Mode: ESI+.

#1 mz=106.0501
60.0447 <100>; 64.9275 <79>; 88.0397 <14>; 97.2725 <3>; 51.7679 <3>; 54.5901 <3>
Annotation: Likely formula C3H7NO3 ([M+H]+, ion C3H8NO3+). Class: Carboxylic acids and derivatives. Estimated probability 0.97. Elutes at 19 s. Collision energy 30.
Peak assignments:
- 88.0397 C3H6NO2+
- 60.0447 C2H6NO+
Chance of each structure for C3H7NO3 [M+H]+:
- SERINE, NC(CO)C(=O)O: 41%
- other: 59%

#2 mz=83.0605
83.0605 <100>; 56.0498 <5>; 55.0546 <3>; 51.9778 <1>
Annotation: Likely formula C4H6N2 ([M+H]+, ion C4H7N2+). Estimated probability 0.87. Elutes at 20 s. Collision energy 30.
Peak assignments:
- 83.0605 C4H7N2+ (precursor)
- 56.0498 C3H6N+
Chance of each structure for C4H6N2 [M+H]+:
- Fomepizole, Cc1cn[nH]c1: 15%
- 4-methylimidazole, Cc1cnc[nH]1: 3%
- 1-Methylimidazole, Cn1ccnc1: 3%
- other: 79%

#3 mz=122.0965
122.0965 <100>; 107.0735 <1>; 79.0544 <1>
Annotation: Likely formula C8H11N ([M+H]+, ion C8H12N+). This scan alone may not settle the call. Estimated probability 0.78. Elutes at 22 s. Collision energy 30.
Peak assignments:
- 122.0965 C8H12N+ (precursor)
- 107.0735 C7H9N+•
- 79.0544 C6H7+
Chance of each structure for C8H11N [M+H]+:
- 2,5-Xylidine, Cc1ccc(C)c(N)c1: 31%
- 2,6-Xylidine, Cc1cccc(C)c1N: 9%
- 2,4,6-Trimethylpyridine, Cc1cc(C)nc(C)c1: 9%
- 3,5-Xylidine, Cc1cc(C)cc(N)c1: 9%
- 2,4-Dimethylaniline, Cc1ccc(N)c(C)c1: 8%
- other: 34%

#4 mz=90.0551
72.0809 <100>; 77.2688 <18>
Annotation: The ion is C3H8NO2+. This scan alone may not settle the call. Some main peaks are unassigned, so the spectrum may be mixed. Elutes at 23 s. Collision energy 30.

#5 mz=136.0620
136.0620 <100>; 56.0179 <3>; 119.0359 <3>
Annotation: The ion is C5H6N5+. Elutes at 24 s. Collision energy 30.

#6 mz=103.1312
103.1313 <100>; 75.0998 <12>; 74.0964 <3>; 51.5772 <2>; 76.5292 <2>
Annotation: The ion is C6H16N+. The selected precursor is its M+1 isotope peak. Elutes at 24 s. Collision energy 30.

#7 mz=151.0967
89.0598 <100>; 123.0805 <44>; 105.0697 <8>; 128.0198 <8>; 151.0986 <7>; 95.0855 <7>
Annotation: [M+H]+ of C6H14O4; best candidate, uncertain: Triethylene glycol, OCCOCCOCCO. Estimated probability 0.67. Elutes at 25 s. Collision energy 30.
Peak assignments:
- 89.0598 C4H9O2+
Chance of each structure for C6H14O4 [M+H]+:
- Triethylene glycol, OCCOCCOCCO: 67%
- other: 33%

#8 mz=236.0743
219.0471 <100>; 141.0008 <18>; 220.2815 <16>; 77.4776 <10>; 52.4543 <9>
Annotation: Ion formula probably C12H14NO2S+. Estimated probability 0.88. Elutes at 26 s. Collision energy 30.
Peak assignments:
- 219.0471 C12H11O2S+
- 141.0008 C6H5O2S+

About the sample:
Species: Arabidopsis thaliana
Mass spectrometer: Thermo Q Exactive HF hybrid Orbitrap
Material: plant tissue
Method: HILIC amide, positive mode
Project: Arabidopsis Nit1 knockout metabolomics
Repository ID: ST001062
